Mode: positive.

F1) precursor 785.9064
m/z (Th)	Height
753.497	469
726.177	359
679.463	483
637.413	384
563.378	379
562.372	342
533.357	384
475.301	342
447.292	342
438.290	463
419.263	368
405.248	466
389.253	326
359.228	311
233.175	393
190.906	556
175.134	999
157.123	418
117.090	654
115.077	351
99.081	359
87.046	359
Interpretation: Low-mass fragments fit 157.123 C9H17O2+, 99.081 C6H11O+. Formula: undetermined. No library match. Eluted at 10.5 min.

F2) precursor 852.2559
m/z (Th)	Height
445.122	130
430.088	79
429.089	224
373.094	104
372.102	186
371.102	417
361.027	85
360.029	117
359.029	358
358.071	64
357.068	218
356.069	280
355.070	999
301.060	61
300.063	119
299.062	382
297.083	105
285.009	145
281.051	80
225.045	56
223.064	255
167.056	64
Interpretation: Reads as siloxane background ion. Confidence 0.95. Eluted at 10.8 min.

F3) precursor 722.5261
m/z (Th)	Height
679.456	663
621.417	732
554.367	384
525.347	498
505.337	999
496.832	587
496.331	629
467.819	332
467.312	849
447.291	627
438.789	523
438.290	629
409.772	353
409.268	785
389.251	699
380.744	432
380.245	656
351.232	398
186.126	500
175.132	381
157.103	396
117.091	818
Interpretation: Formula: undetermined. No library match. Eluted at 10.9 min.

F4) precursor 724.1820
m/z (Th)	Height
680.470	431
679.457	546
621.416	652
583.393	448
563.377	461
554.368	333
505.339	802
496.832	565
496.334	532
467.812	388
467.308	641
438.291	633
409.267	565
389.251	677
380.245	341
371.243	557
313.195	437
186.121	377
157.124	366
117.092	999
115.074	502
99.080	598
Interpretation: Low-mass fragments fit 117.092 C6H13O2+. Formula: undetermined. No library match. Eluted at 11.0 min.

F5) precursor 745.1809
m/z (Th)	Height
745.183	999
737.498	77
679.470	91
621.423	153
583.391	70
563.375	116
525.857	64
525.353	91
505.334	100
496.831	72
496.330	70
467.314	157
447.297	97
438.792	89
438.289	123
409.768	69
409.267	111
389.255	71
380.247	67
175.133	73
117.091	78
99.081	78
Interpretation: Low-mass fragments fit 117.091 C6H13O2+, 99.081 C6H11O+. Formula: undetermined. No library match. Eluted at 11.0 min.

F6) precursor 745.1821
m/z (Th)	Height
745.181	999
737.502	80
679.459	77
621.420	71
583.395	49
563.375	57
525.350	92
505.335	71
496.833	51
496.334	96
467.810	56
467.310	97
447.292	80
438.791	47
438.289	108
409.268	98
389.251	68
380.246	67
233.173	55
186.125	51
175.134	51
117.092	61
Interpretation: Low-mass fragments fit 117.092 C6H13O2+. Formula: undetermined. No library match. Eluted at 11.4 min.

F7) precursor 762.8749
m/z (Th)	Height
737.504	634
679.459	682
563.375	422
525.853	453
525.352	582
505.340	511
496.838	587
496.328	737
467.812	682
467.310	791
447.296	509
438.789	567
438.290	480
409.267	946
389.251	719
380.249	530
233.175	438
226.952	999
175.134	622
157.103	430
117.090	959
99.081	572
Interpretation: Low-mass fragments fit 99.081 C6H11O+. Formula: undetermined. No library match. Eluted at 11.8 min.

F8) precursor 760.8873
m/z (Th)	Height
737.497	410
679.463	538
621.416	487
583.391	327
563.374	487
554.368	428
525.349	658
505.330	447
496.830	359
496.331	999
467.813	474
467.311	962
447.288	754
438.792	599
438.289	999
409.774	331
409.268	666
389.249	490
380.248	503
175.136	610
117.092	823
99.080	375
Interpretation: Low-mass fragments fit 117.092 C6H13O2+. Formula: undetermined. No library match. Eluted at 11.8 min.

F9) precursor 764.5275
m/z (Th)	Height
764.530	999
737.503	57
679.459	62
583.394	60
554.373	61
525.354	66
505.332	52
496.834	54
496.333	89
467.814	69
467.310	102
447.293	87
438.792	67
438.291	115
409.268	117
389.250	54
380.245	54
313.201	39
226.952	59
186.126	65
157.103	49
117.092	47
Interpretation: Low-mass fragments fit 117.092 C6H13O2+. Formula: undetermined. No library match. Eluted at 12.0 min.

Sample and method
Sample origin: Rattus norvegicus
Acquired on: impact
Material: cecal content
Method: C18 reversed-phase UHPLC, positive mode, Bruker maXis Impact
